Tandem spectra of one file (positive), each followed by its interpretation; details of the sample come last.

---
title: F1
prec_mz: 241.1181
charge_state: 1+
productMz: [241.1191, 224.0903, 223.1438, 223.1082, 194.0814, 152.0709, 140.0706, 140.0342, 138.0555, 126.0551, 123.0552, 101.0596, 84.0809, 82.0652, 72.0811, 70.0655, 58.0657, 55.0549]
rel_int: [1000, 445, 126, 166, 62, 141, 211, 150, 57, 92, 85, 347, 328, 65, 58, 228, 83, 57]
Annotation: Ion formula probably C11H17N2O4+. (p = 0.78). tR 0.4 min.
Peak assignments: 241.1191 = precursor; 223.1082 = C11H15N2O3+ (loss of H2O); 194.0814 = C10H12NO3+ (loss of CH5NO); 152.0709 = C8H10NO2+ (loss of C3H7NO2); 140.0706 = C7H10NO2+; 140.0342 = C6H6NO3+; 138.0555 = C7H8NO2+; 126.0551 = C6H8NO2+; 123.0552 = C6H7N2O+; 101.0596 = C5H9O2+; 84.0809 = C5H10N+; 82.0652 = C5H8N+; 72.0811 = C4H10N+; 70.0655 = C4H8N+; 58.0657 = C3H8N+; 55.0549 = C4H7+

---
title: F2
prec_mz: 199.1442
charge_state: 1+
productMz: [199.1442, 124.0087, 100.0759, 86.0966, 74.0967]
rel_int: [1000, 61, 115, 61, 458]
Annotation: Likely formula C10H18N2O2 ([M+H]+, ion C10H19N2O2+). (p = 0.90). tR 0.8 min.
Peak assignments: 199.1442 = precursor; 100.0759 = C5H10NO+ (loss of C5H9NO); 86.0966 = C5H12N+; 74.0967 = C4H12N+

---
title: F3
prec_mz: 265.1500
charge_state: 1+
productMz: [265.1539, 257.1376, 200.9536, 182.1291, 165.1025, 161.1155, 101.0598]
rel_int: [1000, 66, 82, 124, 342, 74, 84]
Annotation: No formula scored well. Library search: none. tR 0.7 min.

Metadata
Sample origin: Rattus
Mass spectrometer: Q Exactive
Preparation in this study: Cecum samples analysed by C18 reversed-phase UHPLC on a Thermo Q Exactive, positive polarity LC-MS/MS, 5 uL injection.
Material: cecum
Method: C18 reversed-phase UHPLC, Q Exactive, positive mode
Dataset: SEED - Rat Cecum
